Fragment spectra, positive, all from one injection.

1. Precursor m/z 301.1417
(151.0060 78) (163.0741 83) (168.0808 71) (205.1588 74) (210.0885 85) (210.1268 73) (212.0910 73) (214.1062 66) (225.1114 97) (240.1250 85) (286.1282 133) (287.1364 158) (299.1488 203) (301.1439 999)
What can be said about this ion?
Ion formula probably C16H22NaO4+. This scan alone may not settle the call. RT 7.9 min.

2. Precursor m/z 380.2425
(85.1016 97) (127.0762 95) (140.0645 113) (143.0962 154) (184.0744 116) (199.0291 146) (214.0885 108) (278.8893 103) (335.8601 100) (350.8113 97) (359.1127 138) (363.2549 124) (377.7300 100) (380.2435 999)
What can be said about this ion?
Low-mass fragments fit 85.1016 C6H13+. Formula: undetermined. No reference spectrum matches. RT 8.0 min.

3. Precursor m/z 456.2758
(254.1187 134)(C16H16NO2+) (282.1481 160) (294.1506 129)(C19H20NO2+) (303.2340 48)(C20H31O2+) (314.1791 85) (328.1941 64)(C20H26NO3+) (340.1892 144) (341.1923 46) (342.2069 124)(C21H28NO3+) (355.2176 55)(C22H29NO3+•) (378.2122 47) (410.2703 443)(C26H36NO3+ (loss of CH2O2)) (411.2637 83) (456.2727 999)(precursor)
Best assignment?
Ion C27H38NO5+, likely [M+H]+ of C27H37NO5; structure open. RT 8.0 min.
Ranked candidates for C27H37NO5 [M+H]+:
  PPAR(alpha)-MO-1, CCCCCCN(CCc1ccccc1)C(=O)COc1ccc(CC(OCC)C(=O)O)cc1 (0.10)
  COc1c(C)c(C)cc(-c2ccc(NC3(C(=O)O)CCOCC3)cc2COCC(C)C)c1C (0.06)
  none of these (0.84)

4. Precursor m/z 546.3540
(86.0954 112) (95.0889 46) (146.9828 529)(C2H5NaO4P+) (184.0732 42) (240.1033 51) (285.2806 43)(C18H37O2+) (341.3051 294)(C21H41O3+) (342.3119 69) (363.2891 36) (487.2779 280) (543.3516 89) (543.8452 105) (544.3520 47) (546.3566 999)(precursor)
Identity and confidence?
Likely the lipid LPC 18:0 (C26H54NO7P, [M+Na]+). RT 8.1 min.

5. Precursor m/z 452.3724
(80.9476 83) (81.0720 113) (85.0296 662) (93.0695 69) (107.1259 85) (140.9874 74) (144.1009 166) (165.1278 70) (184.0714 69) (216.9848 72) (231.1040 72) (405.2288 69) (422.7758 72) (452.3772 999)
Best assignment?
Ion formula probably C27H50NO4+. This scan alone may not settle the call. RT 8.2 min.

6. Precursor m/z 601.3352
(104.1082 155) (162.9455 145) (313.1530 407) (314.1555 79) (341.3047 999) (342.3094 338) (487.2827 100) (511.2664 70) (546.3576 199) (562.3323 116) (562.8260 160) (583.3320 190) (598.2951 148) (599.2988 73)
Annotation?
Ion formula probably C27H54O12P+. This scan alone may not settle the call. RT 8.2 min.

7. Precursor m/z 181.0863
(107.0490 999)(C7H7O+ (loss of C3H6O2)) (108.0543 146) (111.0691 65) (112.9736 56) (121.0627 110) (132.0818 72) (139.9838 94) (141.9564 58) (149.0594 159)(C9H9O2+ (loss of CH4O)) (157.9821 47) (162.9551 74)
Which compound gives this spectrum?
Ion formula probably C10H13O3+. This scan alone may not settle the call. RT 8.2 min.

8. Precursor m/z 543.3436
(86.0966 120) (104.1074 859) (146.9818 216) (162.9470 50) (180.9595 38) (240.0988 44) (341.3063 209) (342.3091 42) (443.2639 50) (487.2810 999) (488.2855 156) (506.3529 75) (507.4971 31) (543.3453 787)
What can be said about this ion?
Mass differences fit C4H8 to 487.2810. Low-mass fragments fit 104.1074 C5H14NO+, 86.0966 C5H12N+. Possible markers: 104.1074 (choline). Formula: undetermined. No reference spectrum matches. RT 8.2 min.

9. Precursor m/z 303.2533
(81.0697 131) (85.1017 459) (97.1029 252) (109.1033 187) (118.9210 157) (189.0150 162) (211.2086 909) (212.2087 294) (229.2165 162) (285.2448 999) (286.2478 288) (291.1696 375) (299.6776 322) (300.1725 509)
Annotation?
A weak lead: MG 14:0, C17H34O4, [M+H]+. Some main peaks are unassigned, so the spectrum may be mixed. RT 8.3 min.

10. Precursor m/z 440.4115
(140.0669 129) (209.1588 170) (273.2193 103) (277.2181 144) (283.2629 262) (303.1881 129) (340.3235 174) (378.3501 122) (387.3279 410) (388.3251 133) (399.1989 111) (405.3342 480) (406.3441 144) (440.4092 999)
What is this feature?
Ion formula probably C27H54NO3+. This scan alone may not settle the call. Some main peaks are unassigned, so the spectrum may be mixed. RT 8.3 min.

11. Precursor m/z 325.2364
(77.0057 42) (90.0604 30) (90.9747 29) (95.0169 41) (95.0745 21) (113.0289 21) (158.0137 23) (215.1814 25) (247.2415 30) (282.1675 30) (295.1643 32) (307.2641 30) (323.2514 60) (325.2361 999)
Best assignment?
Ion formula probably C19H33O4+. This scan alone may not settle the call. RT 8.3 min.

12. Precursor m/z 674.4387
(81.0697 38) (86.0944 43) (125.0000 44)(C2H6O4P+) (144.0762 64) (184.0745 999)(C5H15NO4P+) (185.0692 51) (295.2221 40) (318.1739 53) (337.2038 38) (455.2506 63) (494.2899 48)(C23H45NO8P+) (537.9308 50) (599.9987 40) (674.4387 244)(precursor)
Annotation?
Ion formula probably C35H65NO9P+. RT 8.4 min.

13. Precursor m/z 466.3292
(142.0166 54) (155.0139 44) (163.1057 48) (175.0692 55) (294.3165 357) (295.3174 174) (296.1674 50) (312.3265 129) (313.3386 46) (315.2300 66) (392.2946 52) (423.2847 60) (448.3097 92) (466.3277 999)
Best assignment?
Ion formula probably C23H49NO6P+. RT 8.4 min.

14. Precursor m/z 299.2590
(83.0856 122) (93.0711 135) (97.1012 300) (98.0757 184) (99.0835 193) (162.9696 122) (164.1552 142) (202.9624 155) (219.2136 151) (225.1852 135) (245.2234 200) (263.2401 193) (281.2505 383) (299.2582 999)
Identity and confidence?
Composition C18H35O3+; not identified further. RT 8.4 min.

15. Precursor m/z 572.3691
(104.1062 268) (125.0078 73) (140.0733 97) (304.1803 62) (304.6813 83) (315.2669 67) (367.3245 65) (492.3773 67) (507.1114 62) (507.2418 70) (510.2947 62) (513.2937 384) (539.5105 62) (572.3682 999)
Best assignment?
Likely the lipid LPC 20:1 (C28H56NO7P, [M+Na]+). RT 8.4 min.

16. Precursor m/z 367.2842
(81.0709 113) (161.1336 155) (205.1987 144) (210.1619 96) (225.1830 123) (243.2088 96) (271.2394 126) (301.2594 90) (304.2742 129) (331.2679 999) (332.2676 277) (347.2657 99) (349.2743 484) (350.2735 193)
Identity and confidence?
Composition C22H39O4+; not identified further. RT 8.4 min.

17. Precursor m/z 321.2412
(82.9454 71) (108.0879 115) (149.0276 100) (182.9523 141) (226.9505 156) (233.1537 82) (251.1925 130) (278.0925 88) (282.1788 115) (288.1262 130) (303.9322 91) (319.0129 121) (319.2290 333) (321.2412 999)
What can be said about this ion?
Ion formula probably C20H33O3+. This scan alone may not settle the call. RT 8.4 min.

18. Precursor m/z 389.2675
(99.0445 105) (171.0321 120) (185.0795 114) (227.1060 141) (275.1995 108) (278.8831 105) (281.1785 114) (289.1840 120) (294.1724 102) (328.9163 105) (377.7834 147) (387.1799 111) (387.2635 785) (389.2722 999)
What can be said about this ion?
Formula: undetermined. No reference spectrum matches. RT 8.5 min.

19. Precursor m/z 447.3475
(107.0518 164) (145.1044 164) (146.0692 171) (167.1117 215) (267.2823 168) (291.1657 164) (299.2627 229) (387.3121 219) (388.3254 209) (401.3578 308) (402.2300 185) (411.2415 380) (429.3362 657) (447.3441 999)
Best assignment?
Mass differences fit H2O to 429.3362, C6H12O6 to 267.2823. Formula: undetermined. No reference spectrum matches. RT 8.5 min.

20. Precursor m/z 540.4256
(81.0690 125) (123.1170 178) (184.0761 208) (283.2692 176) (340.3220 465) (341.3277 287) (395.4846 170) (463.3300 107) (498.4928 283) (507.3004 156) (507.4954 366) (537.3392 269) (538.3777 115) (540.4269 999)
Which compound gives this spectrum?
Low-mass fragments fit 123.1170 C9H15+. Formula: undetermined. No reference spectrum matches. RT 8.5 min.

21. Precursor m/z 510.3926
(86.0970 113)(C5H12N+) (104.1073 657)(C5H14NO+) (105.1099 70) (125.0009 117)(C2H6O4P+) (166.0625 35) (181.0261 72)(C5H10O5P+) (184.0731 218)(C5H15NO4P+) (185.0762 24) (240.0998 38) (508.3777 999) (510.3929 932)(precursor)
Annotation?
Composition C26H57NO6P+; not identified further. RT 8.5 min.

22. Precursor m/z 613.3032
(196.1133 33) (212.1308 59) (225.1045 68)(C14H13N2O+) (239.1208 113) (241.1317 124) (254.1346 33) (255.1481 27) (271.1418 37) (299.1422 155) (323.1528 25) (327.1254 35) (327.1703 999)(C19H23N2O3+) (328.1738 237) (329.1750 27)
What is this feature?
Ion formula probably C35H41N4O6+. Likely class: Tetrapyrroles and derivatives. RT 8.5 min.

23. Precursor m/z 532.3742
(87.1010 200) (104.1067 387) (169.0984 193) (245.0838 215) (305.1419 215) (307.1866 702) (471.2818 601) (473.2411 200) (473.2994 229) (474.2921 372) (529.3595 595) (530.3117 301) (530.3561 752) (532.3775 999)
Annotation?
Ion formula probably C26H56NNaO6P+. RT 8.5 min.

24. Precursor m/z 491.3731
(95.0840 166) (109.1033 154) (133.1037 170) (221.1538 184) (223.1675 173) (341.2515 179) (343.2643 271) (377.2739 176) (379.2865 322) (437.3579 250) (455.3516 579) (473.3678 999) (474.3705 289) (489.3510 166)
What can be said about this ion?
Composition C30H51O5+; not identified further. RT 8.5 min.

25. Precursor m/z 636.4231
(125.0009 47)(C2H6O4P+) (184.0738 999)(C5H15NO4P+) (185.0759 81) (257.0699 53) (275.1641 46)(C17H23O3+) (309.1319 46) (309.2406 46) (337.2352 66) (509.0335 53) (514.8088 49) (612.7725 47) (633.1439 61) (634.1376 50) (636.4226 839)(precursor)
Which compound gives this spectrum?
Ion formula probably C32H63NO9P+. Likely class: Glycerophospholipids. RT 8.5 min.

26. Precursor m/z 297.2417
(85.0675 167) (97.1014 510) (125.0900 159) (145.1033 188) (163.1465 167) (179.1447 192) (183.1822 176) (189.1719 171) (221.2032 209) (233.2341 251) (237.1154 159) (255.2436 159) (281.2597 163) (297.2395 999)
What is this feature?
Low-mass fragments fit 97.1014 C7H13+. Formula: undetermined. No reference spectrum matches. RT 8.6 min.

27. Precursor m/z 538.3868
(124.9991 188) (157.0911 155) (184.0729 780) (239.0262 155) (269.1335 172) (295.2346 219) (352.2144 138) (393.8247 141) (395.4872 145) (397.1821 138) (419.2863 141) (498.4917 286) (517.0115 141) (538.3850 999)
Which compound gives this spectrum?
Ion formula probably C27H57NO7P+. RT 8.6 min.

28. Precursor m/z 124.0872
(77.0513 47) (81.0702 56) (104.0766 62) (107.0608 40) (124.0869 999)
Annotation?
Ion C6H10N3+, likely [M+H]+ of C6H9N3; structure open. RT 8.6 min.

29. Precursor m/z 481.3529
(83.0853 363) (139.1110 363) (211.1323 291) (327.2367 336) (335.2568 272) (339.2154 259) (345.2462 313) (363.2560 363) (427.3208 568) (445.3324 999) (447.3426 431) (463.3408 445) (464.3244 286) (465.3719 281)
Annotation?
Mass differences fit H2O to 463.3408, 2 H2O to 445.3324, 3 H2O to 427.3208. Low-mass fragments fit 83.0853 C6H11+. Formula: undetermined. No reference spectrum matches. RT 8.6 min.

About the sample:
Sample origin: Homo sapiens
Instrument: maXis 4G
Preparation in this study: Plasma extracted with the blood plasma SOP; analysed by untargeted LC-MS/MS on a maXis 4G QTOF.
Material: blood plasma
Clinical group: liver cirrhosis
Dataset: Nobel twin study blood plasma
